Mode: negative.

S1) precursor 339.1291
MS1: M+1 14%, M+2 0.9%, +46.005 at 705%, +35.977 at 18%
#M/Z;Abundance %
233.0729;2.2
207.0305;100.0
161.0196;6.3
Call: Ion C13H23O10-, likely [M-H]- of C13H24O10; structure open. This scan alone may not settle the call. Retention time: 1335 s. CE 35.
Peaks:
207.0305: C10H7O5-

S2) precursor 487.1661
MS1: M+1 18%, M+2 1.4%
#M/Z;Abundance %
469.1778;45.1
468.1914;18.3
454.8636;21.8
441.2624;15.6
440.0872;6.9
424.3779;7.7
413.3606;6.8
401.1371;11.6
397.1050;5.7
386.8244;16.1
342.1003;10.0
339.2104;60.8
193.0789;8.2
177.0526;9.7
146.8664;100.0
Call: Ion formula probably C18H31O15-. This scan alone may not settle the call. Some main peaks are unassigned, so the spectrum may be mixed. Retention time: 1336 s. CE 35.

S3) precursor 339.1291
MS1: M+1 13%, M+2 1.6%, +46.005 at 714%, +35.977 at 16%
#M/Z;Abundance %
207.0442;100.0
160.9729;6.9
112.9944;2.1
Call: Composition C13H23O10-; not identified further. This scan alone may not settle the call. Some main peaks are unassigned, so the spectrum may be mixed. Retention time: 1337 s. CE 35.

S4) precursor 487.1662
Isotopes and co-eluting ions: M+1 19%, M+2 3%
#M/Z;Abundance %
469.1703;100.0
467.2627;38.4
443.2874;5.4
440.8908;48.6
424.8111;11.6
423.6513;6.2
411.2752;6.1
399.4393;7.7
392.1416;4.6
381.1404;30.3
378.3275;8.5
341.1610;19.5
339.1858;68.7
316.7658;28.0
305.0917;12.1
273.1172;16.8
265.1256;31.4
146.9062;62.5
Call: Ion formula probably C18H31O15-. This scan alone may not settle the call. Some main peaks are unassigned, so the spectrum may be mixed. Retention time: 1338 s. CE 35.

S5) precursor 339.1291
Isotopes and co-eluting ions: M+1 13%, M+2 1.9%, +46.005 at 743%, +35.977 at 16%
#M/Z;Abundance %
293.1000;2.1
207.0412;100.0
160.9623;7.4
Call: Composition C13H23O10-; not identified further. This scan alone may not settle the call. Some main peaks are unassigned, so the spectrum may be mixed. Retention time: 1339 s. CE 35.

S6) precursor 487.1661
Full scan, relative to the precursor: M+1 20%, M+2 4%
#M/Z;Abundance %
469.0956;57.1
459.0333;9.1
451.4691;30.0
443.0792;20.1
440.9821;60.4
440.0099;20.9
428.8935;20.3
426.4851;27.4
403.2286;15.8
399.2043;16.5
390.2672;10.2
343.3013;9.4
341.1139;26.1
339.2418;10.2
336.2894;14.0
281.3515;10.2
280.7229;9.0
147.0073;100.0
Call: Ion formula probably C18H31O15-. This scan alone may not settle the call. Some main peaks are unassigned, so the spectrum may be mixed. Retention time: 1340 s. CE 35.

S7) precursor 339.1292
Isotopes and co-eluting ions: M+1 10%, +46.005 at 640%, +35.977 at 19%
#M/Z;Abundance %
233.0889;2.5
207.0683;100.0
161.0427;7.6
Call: Composition C13H23O10-; not identified further. This scan alone may not settle the call. Retention time: 1342 s. CE 35.

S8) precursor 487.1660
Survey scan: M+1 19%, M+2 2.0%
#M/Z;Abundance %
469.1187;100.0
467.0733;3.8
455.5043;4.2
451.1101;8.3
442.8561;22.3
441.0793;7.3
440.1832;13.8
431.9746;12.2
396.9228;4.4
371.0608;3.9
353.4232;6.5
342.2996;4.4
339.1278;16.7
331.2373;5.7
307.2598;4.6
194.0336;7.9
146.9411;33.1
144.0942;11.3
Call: Ion formula probably C18H31O15-. This scan alone may not settle the call. Some main peaks are unassigned, so the spectrum may be mixed. Retention time: 1342 s. CE 35.

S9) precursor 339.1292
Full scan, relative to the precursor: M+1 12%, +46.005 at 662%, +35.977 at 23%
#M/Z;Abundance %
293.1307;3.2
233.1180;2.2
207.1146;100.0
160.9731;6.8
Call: Composition C13H23O10-; not identified further. This scan alone may not settle the call. Some main peaks are unassigned, so the spectrum may be mixed. Retention time: 1344 s. CE 35.

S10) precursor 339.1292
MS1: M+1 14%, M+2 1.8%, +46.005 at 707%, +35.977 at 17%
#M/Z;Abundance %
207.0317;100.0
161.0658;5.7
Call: Composition C13H23O10-; not identified further. This scan alone may not settle the call. Retention time: 1346 s. CE 35.

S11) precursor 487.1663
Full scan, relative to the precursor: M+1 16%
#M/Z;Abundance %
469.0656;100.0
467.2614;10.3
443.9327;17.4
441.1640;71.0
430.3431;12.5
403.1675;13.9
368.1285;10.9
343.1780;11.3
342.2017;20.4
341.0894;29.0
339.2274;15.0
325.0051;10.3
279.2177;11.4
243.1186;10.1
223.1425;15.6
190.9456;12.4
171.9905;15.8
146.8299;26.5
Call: Ion formula probably C18H31O15-. Some main peaks are unassigned, so the spectrum may be mixed. Retention time: 1347 s. CE 35.

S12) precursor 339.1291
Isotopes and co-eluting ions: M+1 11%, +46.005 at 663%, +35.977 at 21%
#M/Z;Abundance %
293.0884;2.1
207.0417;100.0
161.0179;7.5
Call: Composition C13H23O10-; not identified further. This scan alone may not settle the call. Some main peaks are unassigned, so the spectrum may be mixed. Retention time: 1348 s. CE 35.

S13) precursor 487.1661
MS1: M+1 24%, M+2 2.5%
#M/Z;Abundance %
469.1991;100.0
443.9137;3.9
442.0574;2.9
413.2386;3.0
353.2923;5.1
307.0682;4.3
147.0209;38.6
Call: Ion formula probably C18H31O15-. This scan alone may not settle the call. Some main peaks are unassigned, so the spectrum may be mixed. Retention time: 1349 s. CE 35.

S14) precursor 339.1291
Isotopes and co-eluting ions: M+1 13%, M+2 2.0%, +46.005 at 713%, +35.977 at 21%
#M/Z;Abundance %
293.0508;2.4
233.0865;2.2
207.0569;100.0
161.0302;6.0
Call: Composition C13H23O10-; not identified further. This scan alone may not settle the call. Some main peaks are unassigned, so the spectrum may be mixed. Retention time: 1350 s. CE 35.

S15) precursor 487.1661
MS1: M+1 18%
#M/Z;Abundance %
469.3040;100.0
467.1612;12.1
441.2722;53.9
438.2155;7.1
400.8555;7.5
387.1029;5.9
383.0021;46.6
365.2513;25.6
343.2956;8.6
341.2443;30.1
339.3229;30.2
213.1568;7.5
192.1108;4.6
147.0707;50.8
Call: Ion formula probably C18H31O15-. Some main peaks are unassigned, so the spectrum may be mixed. Retention time: 1351 s. CE 35.

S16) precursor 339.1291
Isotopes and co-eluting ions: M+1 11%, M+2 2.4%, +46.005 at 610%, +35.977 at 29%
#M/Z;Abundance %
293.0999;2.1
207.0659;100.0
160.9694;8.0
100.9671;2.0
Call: Ion C13H23O10-, likely [M-H]- of C13H24O10; structure open. This scan alone may not settle the call. Retention time: 1377 s. CE 35.
Peaks:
207.0659: C11H11O4-

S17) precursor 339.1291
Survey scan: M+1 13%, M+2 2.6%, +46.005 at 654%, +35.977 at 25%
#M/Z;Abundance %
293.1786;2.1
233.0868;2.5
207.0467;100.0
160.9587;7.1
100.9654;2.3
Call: Composition C13H23O10-; not identified further. This scan alone may not settle the call. Some main peaks are unassigned, so the spectrum may be mixed. Retention time: 1380 s. CE 35.

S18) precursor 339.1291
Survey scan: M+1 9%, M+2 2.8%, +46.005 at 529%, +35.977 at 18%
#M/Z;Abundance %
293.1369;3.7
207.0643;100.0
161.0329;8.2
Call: Composition C13H23O10-; not identified further. This scan alone may not settle the call. Retention time: 1382 s. CE 35.

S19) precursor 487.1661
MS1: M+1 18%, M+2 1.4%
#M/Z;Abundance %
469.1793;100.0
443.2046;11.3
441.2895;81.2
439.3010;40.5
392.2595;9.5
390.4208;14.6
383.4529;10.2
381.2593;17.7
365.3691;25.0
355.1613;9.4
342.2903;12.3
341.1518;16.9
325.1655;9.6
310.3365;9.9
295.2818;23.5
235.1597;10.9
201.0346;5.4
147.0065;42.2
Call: Ion formula probably C18H31O15-. This scan alone may not settle the call. Some main peaks are unassigned, so the spectrum may be mixed. Retention time: 1386 s. CE 35.

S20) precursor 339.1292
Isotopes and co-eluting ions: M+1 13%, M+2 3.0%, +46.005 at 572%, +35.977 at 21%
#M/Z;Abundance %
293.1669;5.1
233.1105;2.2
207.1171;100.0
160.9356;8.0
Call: Composition C13H23O10-; not identified further. This scan alone may not settle the call. Some main peaks are unassigned, so the spectrum may be mixed. Retention time: 1388 s. CE 35.

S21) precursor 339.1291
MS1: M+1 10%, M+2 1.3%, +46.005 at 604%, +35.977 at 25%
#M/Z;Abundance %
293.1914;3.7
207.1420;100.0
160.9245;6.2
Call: Composition C13H23O10-; not identified further. This scan alone may not settle the call. Some main peaks are unassigned, so the spectrum may be mixed. Retention time: 1390 s. CE 35.

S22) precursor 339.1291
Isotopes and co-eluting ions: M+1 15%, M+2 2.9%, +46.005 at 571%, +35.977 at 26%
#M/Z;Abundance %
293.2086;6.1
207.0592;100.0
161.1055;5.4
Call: Composition C13H23O10-; not identified further. This scan alone may not settle the call. Some main peaks are unassigned, so the spectrum may be mixed. Retention time: 1392 s. CE 35.

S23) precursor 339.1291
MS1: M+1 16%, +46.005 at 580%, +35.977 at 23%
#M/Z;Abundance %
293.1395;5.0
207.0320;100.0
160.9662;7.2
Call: Composition C13H23O10-; not identified further. This scan alone may not settle the call. Retention time: 1394 s. CE 35.

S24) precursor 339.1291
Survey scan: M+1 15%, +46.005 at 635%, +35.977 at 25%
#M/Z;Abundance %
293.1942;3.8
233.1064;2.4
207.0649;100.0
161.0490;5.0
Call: Composition C13H23O10-; not identified further. This scan alone may not settle the call. Retention time: 1396 s. CE 35.

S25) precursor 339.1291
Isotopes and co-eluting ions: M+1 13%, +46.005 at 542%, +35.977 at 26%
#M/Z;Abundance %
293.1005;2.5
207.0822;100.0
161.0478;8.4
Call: Composition C13H23O10-; not identified further. This scan alone may not settle the call. Some main peaks are unassigned, so the spectrum may be mixed. Retention time: 1398 s. CE 35.

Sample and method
Listed for the study as a whole: Petroselinum crispum, blank sample
MS platform: LTQ-FT (Thermo Fisher Scientific)
Sample metadata: tissue: shoot; organism: Petroselinum crispum; treatment: cultivation shelf grown; cultivar: Paramount
Data set: LC-MS analysis of parsley
